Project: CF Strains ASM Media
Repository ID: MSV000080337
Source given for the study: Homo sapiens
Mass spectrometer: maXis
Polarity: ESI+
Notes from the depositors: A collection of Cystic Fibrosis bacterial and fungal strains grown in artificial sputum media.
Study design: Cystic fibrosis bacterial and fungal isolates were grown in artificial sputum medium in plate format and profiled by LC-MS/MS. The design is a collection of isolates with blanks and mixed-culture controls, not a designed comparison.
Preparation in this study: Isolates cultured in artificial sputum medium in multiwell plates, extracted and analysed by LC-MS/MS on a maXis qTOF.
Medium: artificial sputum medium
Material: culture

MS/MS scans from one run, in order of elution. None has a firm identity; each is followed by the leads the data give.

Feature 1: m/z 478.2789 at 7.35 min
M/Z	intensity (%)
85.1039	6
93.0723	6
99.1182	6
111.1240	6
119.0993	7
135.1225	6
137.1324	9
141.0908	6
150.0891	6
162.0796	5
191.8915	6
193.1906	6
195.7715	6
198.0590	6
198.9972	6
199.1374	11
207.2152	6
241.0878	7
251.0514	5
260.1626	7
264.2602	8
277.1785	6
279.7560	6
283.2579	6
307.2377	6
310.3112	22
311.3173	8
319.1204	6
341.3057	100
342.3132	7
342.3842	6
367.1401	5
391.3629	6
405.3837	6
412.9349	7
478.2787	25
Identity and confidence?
Small ions: 137.1324 C10H17+, 99.1182 C7H15+.

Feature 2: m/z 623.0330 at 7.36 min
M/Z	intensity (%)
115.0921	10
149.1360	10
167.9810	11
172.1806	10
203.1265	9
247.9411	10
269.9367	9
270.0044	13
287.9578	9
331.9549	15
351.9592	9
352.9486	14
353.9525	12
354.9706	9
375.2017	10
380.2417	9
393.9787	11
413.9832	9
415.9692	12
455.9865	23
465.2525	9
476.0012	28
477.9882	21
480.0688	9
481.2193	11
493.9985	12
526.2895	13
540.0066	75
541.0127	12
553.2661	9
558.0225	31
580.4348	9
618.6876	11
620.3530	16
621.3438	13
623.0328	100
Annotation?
Small ions: 172.1806 C9H22N3+.

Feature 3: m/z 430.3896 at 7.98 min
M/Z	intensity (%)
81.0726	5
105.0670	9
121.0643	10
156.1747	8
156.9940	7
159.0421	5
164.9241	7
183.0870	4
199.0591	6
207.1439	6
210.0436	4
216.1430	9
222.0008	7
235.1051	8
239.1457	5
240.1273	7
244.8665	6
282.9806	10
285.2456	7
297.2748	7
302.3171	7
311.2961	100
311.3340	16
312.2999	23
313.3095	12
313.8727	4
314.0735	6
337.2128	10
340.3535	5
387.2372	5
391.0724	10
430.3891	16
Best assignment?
Best ion formula, uncertain: C25H52NO4+. Confidence 0.79.
Peaks:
  121.0643 = C8H9O+
  156.1747 = C10H22N+
  311.2961 = C20H39O2+
  313.3095 = C20H41O2+
  430.3891 = precursor

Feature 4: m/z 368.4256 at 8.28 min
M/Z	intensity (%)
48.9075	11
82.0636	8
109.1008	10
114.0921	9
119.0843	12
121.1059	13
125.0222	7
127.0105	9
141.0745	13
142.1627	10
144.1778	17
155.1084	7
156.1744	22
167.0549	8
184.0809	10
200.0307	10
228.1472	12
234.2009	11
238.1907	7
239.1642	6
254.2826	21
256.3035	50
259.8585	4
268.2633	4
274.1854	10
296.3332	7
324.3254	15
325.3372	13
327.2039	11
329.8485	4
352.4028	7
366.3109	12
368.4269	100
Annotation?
Ion C25H54N+, likely [M]+ of C25H54N; structure open. Some main peaks are unassigned, so the spectrum may be mixed.

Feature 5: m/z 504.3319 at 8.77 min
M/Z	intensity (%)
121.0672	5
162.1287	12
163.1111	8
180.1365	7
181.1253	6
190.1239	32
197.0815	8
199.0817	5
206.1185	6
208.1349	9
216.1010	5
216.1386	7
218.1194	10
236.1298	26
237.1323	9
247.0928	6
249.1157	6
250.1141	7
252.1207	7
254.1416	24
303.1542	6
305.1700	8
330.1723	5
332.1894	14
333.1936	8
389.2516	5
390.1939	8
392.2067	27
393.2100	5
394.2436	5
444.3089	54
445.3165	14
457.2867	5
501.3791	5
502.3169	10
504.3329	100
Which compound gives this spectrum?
Best ion formula, uncertain: C27H47NNaO6+. Confidence 0.61.
Peaks:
  162.1287 = C11H16N+
  163.1111 = C11H15O+
  180.1365 = C9H19NNaO+
  190.1239 = C12H16NO+
  197.0815 = C10H13O4+
  206.1185 = C12H16NO2+
  208.1349 = C12H18NO2+
  216.1386 = C14H18NO+
  218.1194 = C13H16NO2+
  236.1298 = C13H18NO3+
  247.0928 = C12H16NaO4+
  252.1207 = C11H19NNaO4+
  303.1542 = C16H24NaO4+
  305.1700 = C16H26NaO4+
  392.2067 = C19H31NNaO6+
  444.3089 = C25H43NNaO4+ loss of C2H4O2
  504.3329 = precursor

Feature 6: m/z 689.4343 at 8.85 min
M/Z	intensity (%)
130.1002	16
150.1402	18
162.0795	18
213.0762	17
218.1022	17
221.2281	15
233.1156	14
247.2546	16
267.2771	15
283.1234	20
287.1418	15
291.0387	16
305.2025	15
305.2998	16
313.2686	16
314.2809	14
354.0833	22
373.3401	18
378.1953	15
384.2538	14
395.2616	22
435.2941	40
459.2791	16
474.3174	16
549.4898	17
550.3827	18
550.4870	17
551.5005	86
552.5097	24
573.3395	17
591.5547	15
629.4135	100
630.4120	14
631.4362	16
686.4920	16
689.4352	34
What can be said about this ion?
Neutral losses: C2H4O2 to 629.4135.

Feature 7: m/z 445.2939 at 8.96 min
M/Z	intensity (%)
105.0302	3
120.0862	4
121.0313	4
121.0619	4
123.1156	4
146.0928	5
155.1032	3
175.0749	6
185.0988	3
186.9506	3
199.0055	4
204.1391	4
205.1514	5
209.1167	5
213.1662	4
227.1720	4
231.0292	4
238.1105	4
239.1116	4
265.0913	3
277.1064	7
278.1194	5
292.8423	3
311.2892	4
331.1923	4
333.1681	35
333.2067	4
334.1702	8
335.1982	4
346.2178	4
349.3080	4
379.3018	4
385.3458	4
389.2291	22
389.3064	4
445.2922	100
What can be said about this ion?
Best ion formula, uncertain: C25H42NaO5+. This ion alone may not settle the call. Confidence 0.70.
Peaks:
  105.0302 = C5H6NaO+
  121.0619 = C6H10NaO+
  155.1032 = C7H16NaO2+
  175.0749 = C11H11O2+
  277.1064 = C13H18NaO5+
  333.1681 = C17H26NaO5+
  333.2067 = C20H29O4+
  389.2291 = C21H34NaO5+ loss of C4H8
  445.2922 = precursor

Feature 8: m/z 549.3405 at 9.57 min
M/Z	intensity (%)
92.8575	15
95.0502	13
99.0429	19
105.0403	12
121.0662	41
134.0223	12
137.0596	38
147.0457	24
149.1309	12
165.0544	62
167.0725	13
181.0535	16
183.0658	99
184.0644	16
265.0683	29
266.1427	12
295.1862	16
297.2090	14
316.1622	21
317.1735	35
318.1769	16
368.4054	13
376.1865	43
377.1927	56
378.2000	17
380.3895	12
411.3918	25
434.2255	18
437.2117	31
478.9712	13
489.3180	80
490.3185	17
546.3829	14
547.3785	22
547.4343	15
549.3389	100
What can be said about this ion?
Neutral losses: C2H4O2 to 489.3180. Small ions: 95.0502 C6H7O+.
